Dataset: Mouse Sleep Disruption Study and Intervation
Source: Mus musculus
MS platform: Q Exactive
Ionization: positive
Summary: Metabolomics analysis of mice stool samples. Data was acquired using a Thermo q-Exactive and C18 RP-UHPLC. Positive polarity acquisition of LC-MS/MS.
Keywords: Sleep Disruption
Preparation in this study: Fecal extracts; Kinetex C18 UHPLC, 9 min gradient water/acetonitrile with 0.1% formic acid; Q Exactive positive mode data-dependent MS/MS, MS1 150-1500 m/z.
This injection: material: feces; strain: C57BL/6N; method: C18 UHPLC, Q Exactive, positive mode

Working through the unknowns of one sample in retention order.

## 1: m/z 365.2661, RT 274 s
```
365.2665 : 100% (precursor)
72.0810 : 10%
348.2904 : 6%
95.0854 : 5% (C7H11+)
121.1011 : 5% (C9H13+)
81.0701 : 5% (C6H9+)
123.0440 : 3% (C7H7O2+)
133.1010 : 3% (C10H13+)
57.0703 : 2% (C4H9+)
67.0545 : 2% (C5H7+)
109.1011 : 2% (C8H13+)
107.0853 : 2% (C8H11+)
83.0859 : 2% (C6H11+)
119.0852 : 2% (C9H11+)
91.0543 : 2% (C7H7+)
159.1175 : 2% (C12H15+)
79.0541 : 1% (C6H7+)
97.1012 : 1% (C7H13+)
90.9766 : 1%
59.0496 : 1% (C3H7O+)
121.1292 : 1%
262.8686 : 1%
```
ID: Ion formula probably C22H37O4+. A better scan would help confirm this. (p = 0.84)

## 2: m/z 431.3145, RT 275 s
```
413.3015 : 100%
95.0855 : 94% (C7H11+)
81.0701 : 67% (C6H9+)
109.1012 : 67% (C8H13+)
395.2919 : 59% (C27H39O2+ (2 H2O lost))
152.0569 : 52%
107.0855 : 46% (C8H11+)
85.0285 : 45% (C4H5O2+)
147.1168 : 44% (C11H15+)
159.1172 : 40% (C12H15+)
161.1325 : 40% (C12H17+)
93.0698 : 39% (C7H9+)
121.1010 : 38% (C9H13+)
414.3073 : 37%
216.1050 : 36%
157.1011 : 36% (C12H13+)
145.1008 : 35% (C11H13+)
149.0958 : 33% (C10H13O+)
123.1166 : 32% (C9H15+)
149.1319 : 31% (C11H17+)
97.1011 : 29% (C7H13+)
213.1642 : 28% (C16H21+)
```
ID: The ion is C27H43O4+. (p = 1.00)

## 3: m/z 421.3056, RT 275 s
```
403.2953 : 100% (C24H39N2O3+ (H2O lost))
114.0913 : 46% (C6H12NO+)
404.2977 : 31%
131.1178 : 26% (C6H15N2O+)
175.0753 : 23% (C11H11O2+)
147.0804 : 20% (C10H11O+)
81.0699 : 20% (C6H9+)
67.0546 : 19% (C5H7+)
273.1844 : 18% (C18H25O2+)
344.2580 : 15% (C22H34NO2+ (C2H7NO2 lost))
163.0751 : 14% (C10H11O2+)
245.1898 : 13% (C17H25O+)
72.0810 : 12% (C4H10N+)
149.0961 : 11% (C10H13O+)
151.0755 : 11% (C9H11O2+)
255.1738 : 11%
69.0702 : 10% (C5H9+)
175.1118 : 10% (C12H15O+)
95.0855 : 8% (C7H11+)
123.1167 : 8% (C9H15+)
157.0995 : 8%
227.1794 : 8% (C17H23+)
```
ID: Ion C24H41N2O4+, likely [M+H]+ of C24H40N2O4; structure open. (p = 0.83)

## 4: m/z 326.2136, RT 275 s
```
98.9842 : 100%
81.0700 : 79% (C6H9+)
95.0855 : 45% (C7H11+)
122.0269 : 44% (C3H8NO2S+)
109.1011 : 33% (C8H13+)
149.1326 : 28% (C11H17+)
121.1011 : 27% (C9H13+)
174.9923 : 21%
135.1167 : 19% (C10H15+)
123.1168 : 18% (C9H15+)
69.0702 : 16% (C5H9+)
107.0855 : 15% (C8H11+)
93.0699 : 14% (C7H9+)
137.1326 : 11% (C10H17+)
67.0545 : 9% (C5H7+)
83.0858 : 8% (C6H11+)
97.1013 : 7% (C7H13+)
79.0543 : 5% (C6H7+)
111.1169 : 5% (C8H15+)
57.0704 : 5% (C4H9+)
82.0734 : 5%
163.1478 : 4% (C12H19+)
```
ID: The ion is C18H32NO2S+. Likely class: Prenol lipids. (p = 1.00)

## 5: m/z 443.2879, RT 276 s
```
443.2879 : 100% (precursor)
85.0285 : 36% (C4H5O2+)
60.0812 : 5% (C3H10N+)
95.0855 : 4% (C7H11+)
69.0702 : 4% (C5H9+)
149.0961 : 3% (C10H13O+)
144.1017 : 3% (C7H14NO2+)
83.0857 : 3% (C6H11+)
81.0699 : 3% (C6H9+)
97.1011 : 3% (C7H13+)
109.1012 : 2% (C8H13+)
55.0547 : 2% (C4H7+)
86.0317 : 2%
121.1011 : 2% (C9H13+)
153.0997 : 2% (C6H14N2NaO+)
235.1053 : 2% (C10H16N2NaO3+)
67.0546 : 1%
135.1167 : 1%
107.0852 : 1%
93.0698 : 1%
123.1169 : 1%
149.1328 : 1%
```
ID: Ion C24H40N2NaO4+, likely [M+Na]+ of C24H40N2O4; structure open. Another ion of the same compound would help confirm this. (p = 0.77)

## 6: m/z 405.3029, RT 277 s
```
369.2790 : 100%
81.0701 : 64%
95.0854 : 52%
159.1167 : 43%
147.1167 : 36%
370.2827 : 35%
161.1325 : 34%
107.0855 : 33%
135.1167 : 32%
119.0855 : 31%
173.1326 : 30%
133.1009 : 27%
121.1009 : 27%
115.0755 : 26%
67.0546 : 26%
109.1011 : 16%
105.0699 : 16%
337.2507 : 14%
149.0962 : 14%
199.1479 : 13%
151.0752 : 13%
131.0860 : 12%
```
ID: Fragments with one fitting formula: 173.1326 C13H17+, 161.1325 C12H17+, 159.1167 C12H15+, 147.1167 C11H15+, 135.1167 C10H15+, 133.1009 C10H13+, 131.0860 C10H11+, 121.1009 C9H13+, 119.0855 C9H11+, 109.1011 C8H13+, 107.0855 C8H11+, 105.0699 C8H9+, 95.0854 C7H11+, 81.0701 C6H9+, 67.0546 C5H7+. No formula scored well. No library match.

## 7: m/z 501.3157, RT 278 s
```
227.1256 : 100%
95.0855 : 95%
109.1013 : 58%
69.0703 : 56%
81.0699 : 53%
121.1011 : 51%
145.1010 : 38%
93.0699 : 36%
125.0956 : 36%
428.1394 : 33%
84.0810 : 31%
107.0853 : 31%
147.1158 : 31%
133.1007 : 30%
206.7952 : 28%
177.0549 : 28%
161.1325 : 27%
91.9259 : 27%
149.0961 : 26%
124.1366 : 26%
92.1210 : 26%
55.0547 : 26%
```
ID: Fragments with one fitting formula: 161.1325 C12H17+, 145.1010 C11H13+, 133.1007 C10H13+, 121.1011 C9H13+, 109.1013 C8H13+, 107.0853 C8H11+, 95.0855 C7H11+, 93.0699 C7H9+, 84.0810 C5H10N+, 81.0699 C6H9+, 69.0703 C5H9+, 55.0547 C4H7+. Possible markers: 84.0810 (lysine or pipecolate immonium). No formula scored well. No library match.

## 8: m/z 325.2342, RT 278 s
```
325.2346 : 100% (precursor)
95.0855 : 16% (C7H11+)
81.0700 : 13% (C6H9+)
109.1012 : 13% (C8H13+)
121.1010 : 10% (C9H13+)
83.0856 : 10% (C6H11+)
69.0702 : 8% (C5H9+)
123.1168 : 7% (C9H15+)
135.1166 : 6% (C10H15+)
137.1325 : 4% (C10H17+)
149.1326 : 4% (C11H17+)
307.2625 : 4%
97.1011 : 3% (C7H13+)
107.0853 : 3% (C8H11+)
181.1220 : 3%
57.0703 : 3% (C4H9+)
163.1119 : 3% (C11H15O+)
93.0698 : 2% (C7H9+)
122.0270 : 2%
151.1120 : 2% (C10H15O+)
271.2414 : 2%
247.2415 : 2%
```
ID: Ion formula probably C17H34NaO4+. (p = 0.76)

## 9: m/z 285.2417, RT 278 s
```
95.0855 : 100% (C7H11+)
69.0702 : 96% (C5H9+)
81.0700 : 87% (C6H9+)
97.1012 : 82% (C7H13+)
83.0856 : 77% (C6H11+)
121.1012 : 68% (C9H13+)
217.1953 : 67% (C16H25+ (CH8O3 lost))
135.1168 : 66% (C10H15+)
109.1012 : 53% (C8H13+)
235.2057 : 45% (C16H27O+ (CH6O2 lost))
55.0548 : 38% (C4H7+)
67.0546 : 38% (C5H7+)
133.1011 : 38% (C10H13+)
147.1167 : 34% (C11H15+)
161.1326 : 33%
93.0699 : 32% (C7H9+)
111.1169 : 32% (C8H15+)
107.0856 : 32% (C8H11+)
123.1168 : 26% (C9H15+)
119.0856 : 23% (C9H11+)
57.0704 : 21% (C4H9+)
139.1116 : 20% (C9H15O+)
```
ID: The ion is C17H33O3+. Likely class: Fatty Acyls. (p = 1.00)

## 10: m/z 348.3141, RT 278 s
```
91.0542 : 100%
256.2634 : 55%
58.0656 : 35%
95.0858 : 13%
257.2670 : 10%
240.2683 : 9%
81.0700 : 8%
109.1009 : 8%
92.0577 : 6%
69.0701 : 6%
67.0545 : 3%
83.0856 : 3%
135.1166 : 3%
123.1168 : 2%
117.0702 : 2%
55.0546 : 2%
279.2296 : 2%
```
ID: Fragments with one fitting formula: 109.1009 C8H13+, 95.0858 C7H11+, 91.0542 C7H7+, 81.0700 C6H9+, 69.0701 C5H9+, 58.0656 C3H8N+. Possible markers: 91.0542 (benzyl or tropylium). No formula scored well. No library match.

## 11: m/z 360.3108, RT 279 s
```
95.0856 : 100% (C7H11+)
81.0701 : 93% (C6H9+)
109.1012 : 72% (C8H13+)
279.2320 : 58% (C18H31O2+ (C2H11NO2 lost))
67.0546 : 58% (C5H7+)
163.0752 : 51%
121.1013 : 44% (C9H13+)
135.1170 : 43% (C10H15+)
123.1168 : 42% (C9H15+)
147.1171 : 38% (C11H15+)
107.0853 : 35% (C8H11+)
83.0856 : 34% (C6H11+)
263.1911 : 32%
69.0703 : 31% (C5H9+)
133.1012 : 31% (C10H13+)
148.1200 : 30%
119.0856 : 30% (C9H11+)
161.1325 : 30% (C12H17+)
162.1359 : 30%
136.1201 : 28%
264.0171 : 27%
159.1167 : 25% (C12H15+)
```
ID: Ion C20H42NO4+, likely [M+NH4]+ of C20H38O4; structure open. (p = 0.83)

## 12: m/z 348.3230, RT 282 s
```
348.3264 : 100% (precursor)
91.0542 : 44% (C7H7+)
256.2627 : 19% (C16H34NO+ (C7H8 lost))
58.0656 : 13% (C3H8N+)
81.0700 : 8% (C6H9+)
95.0855 : 7% (C7H11+)
240.2684 : 7% (C16H34N+)
257.2670 : 5%
69.0702 : 5% (C5H9+)
279.2317 : 4%
109.1013 : 4% (C8H13+)
121.1010 : 4% (C9H13+)
123.1167 : 4% (C9H15+)
92.0576 : 4%
57.0703 : 2% (C4H9+)
147.1171 : 2% (C11H15+)
67.0545 : 2% (C5H7+)
83.0856 : 2% (C6H11+)
151.0755 : 2%
149.1323 : 2%
93.0699 : 2%
135.1171 : 2%
```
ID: Ion formula probably C23H42NO+. (p = 0.80)

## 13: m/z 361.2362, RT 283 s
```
361.2350 : 100% (precursor)
91.0543 : 8% (C7H7+)
270.2415 : 4%
163.0756 : 4% (C10H11O2+)
58.0656 : 3%
95.0856 : 3% (C7H11+)
109.1012 : 3% (C8H13+)
132.0443 : 3%
81.0701 : 2% (C6H9+)
121.1011 : 2% (C9H13+)
135.1167 : 2% (C10H15+)
105.0697 : 2% (C8H9+)
93.0700 : 1% (C7H9+)
107.0855 : 1% (C8H11+)
67.0545 : 1% (C5H7+)
295.2253 : 1%
83.0855 : 1% (C6H11+)
105.0335 : 1% (C7H5O+)
277.2158 : 1%
133.1013 : 1% (C10H13+)
149.0957 : 1% (C10H13O+)
123.0438 : 1% (C7H7O2+)
```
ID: Ion formula probably C20H34NaO4+. A better scan would help confirm this. (p = 0.74)

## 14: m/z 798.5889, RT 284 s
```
391.2842 : 100% (C24H39O4+)
373.2738 : 82% (C24H37O3+)
309.2568 : 58% (C23H33+)
355.2632 : 52% (C24H35O2+)
392.2878 : 22%
374.2769 : 19%
337.2523 : 17% (C24H33O+)
310.2606 : 13%
356.2664 : 11%
145.1011 : 11% (C11H13+)
215.1790 : 5% (C16H23+)
319.2418 : 5% (C24H31+)
149.1329 : 4%
245.1532 : 3%
338.2554 : 3%
201.1636 : 3%
327.2676 : 2%
95.0855 : 2%
447.3454 : 2%
121.1012 : 2%
163.1481 : 2%
109.1013 : 2%
```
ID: Likely 12-Ketolithocholic acid, CC(CCC(=O)O)C1CCC2C3CCC4CC(O)CCC4(C)C3CC(=O)C12C or a close isomer (C24H38O4, [2M+NH4]+). Likely class: Steroids and steroid derivatives. Another ion of the same compound would help confirm this. (p = 0.77)

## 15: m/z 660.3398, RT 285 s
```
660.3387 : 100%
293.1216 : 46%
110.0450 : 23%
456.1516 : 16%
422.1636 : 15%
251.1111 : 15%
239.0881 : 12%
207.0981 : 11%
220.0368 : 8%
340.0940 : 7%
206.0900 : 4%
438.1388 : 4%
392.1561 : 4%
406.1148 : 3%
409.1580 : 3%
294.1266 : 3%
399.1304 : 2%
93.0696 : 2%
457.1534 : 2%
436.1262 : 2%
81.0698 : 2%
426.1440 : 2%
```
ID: Fragments with one fitting formula: 93.0696 C7H9+, 81.0698 C6H9+. No formula scored well. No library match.

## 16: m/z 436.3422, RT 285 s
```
149.0961 : 100% (C10H13O+)
95.0857 : 94% (C7H11+)
109.1011 : 78% (C8H13+)
81.0699 : 68% (C6H9+)
309.2567 : 68% (C23H33+)
119.0854 : 56% (C9H11+)
373.2741 : 50% (C24H37O3+ (C2H9NO lost))
165.0907 : 34% (C10H13O2+)
105.0700 : 32% (C8H9+)
135.1173 : 30% (C10H15+)
121.1014 : 30% (C9H13+)
145.1016 : 30% (C11H13+)
147.1171 : 28% (C11H15+)
67.0545 : 28% (C5H7+)
131.0856 : 28% (C10H11+)
157.1012 : 24% (C12H13+)
93.0699 : 24% (C7H9+)
133.1013 : 24% (C10H13+)
159.1166 : 23% (C12H15+)
69.0704 : 22% (C5H9+)
107.0857 : 22% (C8H11+)
55.0549 : 22% (C4H7+)
```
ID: Ion formula probably C26H46NO4+. (p = 0.67).
Ranked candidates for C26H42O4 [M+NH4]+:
CCOC(=O)CCC(C)C1CCC2C3CCC4CC(O)CCC4(C)C3CC(=O)C12C (in silico), p=12%
not listed, p=88%

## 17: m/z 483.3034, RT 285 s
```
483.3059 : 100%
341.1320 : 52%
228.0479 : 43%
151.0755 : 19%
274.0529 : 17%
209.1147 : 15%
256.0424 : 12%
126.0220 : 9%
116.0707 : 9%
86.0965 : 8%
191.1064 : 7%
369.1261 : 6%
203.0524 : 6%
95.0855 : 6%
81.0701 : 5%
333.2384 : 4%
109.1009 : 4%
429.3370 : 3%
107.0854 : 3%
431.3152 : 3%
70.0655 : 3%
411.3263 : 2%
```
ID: Fragments with one fitting formula: 116.0707 C5H10NO2+, 109.1009 C8H13+, 107.0854 C8H11+, 95.0855 C7H11+, 86.0965 C5H12N+, 81.0701 C6H9+, 70.0655 C4H8N+. No formula scored well. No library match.

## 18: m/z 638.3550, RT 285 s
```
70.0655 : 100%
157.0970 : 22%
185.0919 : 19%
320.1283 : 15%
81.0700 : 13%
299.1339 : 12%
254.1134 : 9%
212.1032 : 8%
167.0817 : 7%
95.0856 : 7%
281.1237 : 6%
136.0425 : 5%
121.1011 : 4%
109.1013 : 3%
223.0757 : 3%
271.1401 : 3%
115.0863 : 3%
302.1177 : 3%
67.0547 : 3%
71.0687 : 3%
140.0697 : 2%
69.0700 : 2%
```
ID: Fragments with one fitting formula: 95.0856 C7H11+, 81.0700 C6H9+, 70.0655 C4H8N+. Possible markers: 70.0655 (proline immonium). No formula scored well. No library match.

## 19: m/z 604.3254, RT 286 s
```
214.0475 : 100% (C10H9NNaO3+)
604.3218 : 49% (precursor)
236.1016 : 12%
215.0515 : 9%
399.1299 : 8%
140.0677 : 8% (C5H11NNaO2+)
150.0764 : 7% (C5H12NO4+)
365.1419 : 7%
413.2660 : 5%
194.0900 : 2%
264.0949 : 2%
398.1214 : 2%
95.0857 : 2%
335.1321 : 2%
```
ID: Ion C34H47NNaO7+, likely [M+Na]+ of C34H47NO7; structure open. A better scan would help confirm this. (p = 0.77).
Ranked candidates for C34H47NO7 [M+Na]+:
CC(CCC(=O)O)C1CCC2C3C(O)CC4CC(OC(=O)CC5C(=O)Nc6ccccc65)CCC4(C)C3CC(O)C12C (in silico), p=12%
not listed, p=88%

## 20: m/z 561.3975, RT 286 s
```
229.1435 : 100% (C12H21O4+)
279.2314 : 40% (C18H31O2+)
147.1168 : 32% (C11H15+)
95.0855 : 18% (C7H11+)
81.0700 : 17% (C6H9+)
165.1274 : 15% (C11H17O+)
297.2416 : 14% (C18H33O3+)
230.1473 : 14%
109.1014 : 12% (C8H13+)
121.1012 : 10% (C9H13+)
261.2201 : 10% (C18H29O+)
175.1115 : 10% (C12H15O+)
123.1165 : 10% (C9H15+)
119.0855 : 8% (C9H11+)
427.3224 : 8% (C28H43O3+)
67.0546 : 8% (C5H7+)
193.1222 : 8% (C12H17O2+)
211.1329 : 8% (C12H19O3+)
280.2350 : 7%
133.1012 : 6% (C10H13+)
157.1009 : 6% (C12H13+)
107.0854 : 6% (C8H11+)
```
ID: Ion C30H57O9+, likely [M+H]+ of C30H56O9; structure open. A better scan would help confirm this. (p = 0.88)

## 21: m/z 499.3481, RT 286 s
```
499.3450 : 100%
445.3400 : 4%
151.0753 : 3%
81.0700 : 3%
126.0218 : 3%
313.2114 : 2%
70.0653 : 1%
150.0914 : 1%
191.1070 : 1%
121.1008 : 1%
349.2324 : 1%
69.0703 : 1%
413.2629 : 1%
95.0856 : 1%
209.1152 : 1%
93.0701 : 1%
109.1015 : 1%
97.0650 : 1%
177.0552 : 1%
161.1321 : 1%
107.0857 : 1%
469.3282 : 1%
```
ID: Fragments with one fitting formula: 161.1321 C12H17+, 121.1008 C9H13+, 109.1015 C8H13+, 107.0857 C8H11+, 95.0856 C7H11+, 93.0701 C7H9+, 81.0700 C6H9+, 70.0653 C4H8N+, 69.0703 C5H9+. Possible markers: 70.0653 (proline immonium). No formula scored well. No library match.

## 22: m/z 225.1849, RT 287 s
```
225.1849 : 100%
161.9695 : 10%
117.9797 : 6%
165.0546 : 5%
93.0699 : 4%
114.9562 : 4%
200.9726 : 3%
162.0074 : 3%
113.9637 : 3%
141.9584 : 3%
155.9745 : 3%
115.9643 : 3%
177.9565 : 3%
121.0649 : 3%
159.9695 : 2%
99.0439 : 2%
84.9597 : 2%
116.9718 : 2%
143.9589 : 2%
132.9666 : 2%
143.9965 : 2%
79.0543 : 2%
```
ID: Ion formula probably C14H25O2+. A better scan would help confirm this.
